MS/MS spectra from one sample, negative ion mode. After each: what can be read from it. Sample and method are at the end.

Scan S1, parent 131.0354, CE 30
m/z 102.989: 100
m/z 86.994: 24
Ion formula probably C5H7O4-. This ion alone may not settle the call. The spectrum may be mixed. RT = 2.2 min

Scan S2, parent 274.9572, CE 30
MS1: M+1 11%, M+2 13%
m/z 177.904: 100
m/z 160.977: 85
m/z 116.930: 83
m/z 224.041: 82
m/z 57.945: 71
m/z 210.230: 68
Likely inorganic or metal-containing ion. RT = 2.2 min

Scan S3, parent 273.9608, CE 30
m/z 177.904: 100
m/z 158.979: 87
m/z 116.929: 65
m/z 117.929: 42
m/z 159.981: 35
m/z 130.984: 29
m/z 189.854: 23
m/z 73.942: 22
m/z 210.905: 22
Likely inorganic or metal-containing ion. The spectrum may be mixed. RT = 2.3 min

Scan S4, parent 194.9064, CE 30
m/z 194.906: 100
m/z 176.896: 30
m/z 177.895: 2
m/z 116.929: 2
Likely inorganic or metal-containing ion. RT = 2.4 min

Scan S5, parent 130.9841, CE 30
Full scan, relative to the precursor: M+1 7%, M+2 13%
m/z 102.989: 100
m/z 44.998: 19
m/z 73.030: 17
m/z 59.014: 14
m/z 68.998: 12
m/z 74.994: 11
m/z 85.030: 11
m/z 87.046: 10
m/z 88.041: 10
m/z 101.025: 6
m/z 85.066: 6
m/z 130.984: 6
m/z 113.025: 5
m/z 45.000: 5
Losses from the precursor: CO to 102.989. RT = 2.6 min

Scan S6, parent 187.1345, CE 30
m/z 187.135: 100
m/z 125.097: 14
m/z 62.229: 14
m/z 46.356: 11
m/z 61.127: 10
Composition C10H19O3-; not identified further. This scan alone may not settle the call. The spectrum may be mixed. RT = 3.2 min

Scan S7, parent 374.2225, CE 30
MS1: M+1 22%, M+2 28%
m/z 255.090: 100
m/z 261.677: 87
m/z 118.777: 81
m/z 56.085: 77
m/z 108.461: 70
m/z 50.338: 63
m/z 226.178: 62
Ion formula probably C18H33ClN3O3-. This ion alone may not settle the call. Some main peaks are unassigned, so the spectrum may be mixed. RT = 3.7 min

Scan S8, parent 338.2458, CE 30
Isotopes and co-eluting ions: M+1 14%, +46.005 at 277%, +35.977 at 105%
m/z 338.246: 100 = C18H32N3O3- precursor
m/z 320.236: 15 = C18H30N3O2-
m/z 225.162: 11 = C12H21N2O2-
m/z 120.997: 5
m/z 208.016: 5
m/z 130.088: 4 = C6H12NO2-
m/z 224.178: 3 = C12H22N3O-
m/z 208.977: 3
m/z 112.077: 3 = C6H10NO-
m/z 207.151: 2 = C12H19N2O-
m/z 207.014: 2
m/z 178.966: 1
m/z 80.965: 1
m/z 90.986: 1
m/z 242.190: 1
m/z 129.104: 1 = C6H13N2O-
m/z 321.240: 1
m/z 120.987: 1
Likely formula C18H33N3O3 ([M-H]-, ion C18H32N3O3-). RT = 3.7 min.
Chance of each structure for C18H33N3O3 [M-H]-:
O=C1CCCCCNC(=O)CCCCCNC(=O)CCCCCN1, p=34%
none of these, p=66%

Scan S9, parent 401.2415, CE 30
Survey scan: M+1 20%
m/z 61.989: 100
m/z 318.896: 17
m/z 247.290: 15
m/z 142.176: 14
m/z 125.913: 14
Ranked ion formulas (unconfirmed): C18H33N4O6- (score 0.12, explains 39%). RT = 3.7 min

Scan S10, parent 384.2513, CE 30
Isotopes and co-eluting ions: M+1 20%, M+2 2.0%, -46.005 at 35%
m/z 338.246: 100 = C18H32N3O3-
m/z 339.249: 48
m/z 82.947: 4
Ion formula probably C19H34N3O5-. RT = 3.7 min

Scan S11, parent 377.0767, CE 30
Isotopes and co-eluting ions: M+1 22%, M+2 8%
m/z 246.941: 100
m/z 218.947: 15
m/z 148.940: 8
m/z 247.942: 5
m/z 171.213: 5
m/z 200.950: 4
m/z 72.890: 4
Likely inorganic or metal-containing ion. RT = 3.7 min

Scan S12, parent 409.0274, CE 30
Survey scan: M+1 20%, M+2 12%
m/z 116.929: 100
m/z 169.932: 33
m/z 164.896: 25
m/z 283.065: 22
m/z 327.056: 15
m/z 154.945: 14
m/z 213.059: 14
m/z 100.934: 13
Likely inorganic or metal-containing ion. RT = 3.7 min

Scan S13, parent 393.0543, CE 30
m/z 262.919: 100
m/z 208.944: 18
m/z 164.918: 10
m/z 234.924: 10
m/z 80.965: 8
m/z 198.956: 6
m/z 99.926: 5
Likely inorganic or metal-containing ion. RT = 3.7 min

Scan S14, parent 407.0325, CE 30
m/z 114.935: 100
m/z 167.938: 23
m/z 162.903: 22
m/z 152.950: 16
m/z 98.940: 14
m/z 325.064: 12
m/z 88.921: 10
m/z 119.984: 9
Likely inorganic or metal-containing ion. RT = 3.7 min

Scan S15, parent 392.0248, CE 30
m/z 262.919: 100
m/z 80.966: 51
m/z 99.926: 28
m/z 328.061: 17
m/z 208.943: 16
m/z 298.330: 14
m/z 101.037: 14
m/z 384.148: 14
Likely inorganic or metal-containing ion. RT = 3.7 min

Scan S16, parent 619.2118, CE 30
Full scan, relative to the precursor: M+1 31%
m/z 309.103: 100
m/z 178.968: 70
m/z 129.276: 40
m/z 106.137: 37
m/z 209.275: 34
Composition C24H43O14S2-; not identified further. This ion alone may not settle the call. RT = 3.8 min

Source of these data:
MS platform: Thermo Orbitrap Exploris 120
Preparation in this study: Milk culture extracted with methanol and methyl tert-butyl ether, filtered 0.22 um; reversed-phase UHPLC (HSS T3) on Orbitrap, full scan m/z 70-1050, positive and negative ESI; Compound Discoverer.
Run details: method: negative ion mode; treatment: thermophilic isolate inoculated, 55 C for 48 hours; strain: isolate FR1; group: thermophile; material: sterilized milk culture
Project: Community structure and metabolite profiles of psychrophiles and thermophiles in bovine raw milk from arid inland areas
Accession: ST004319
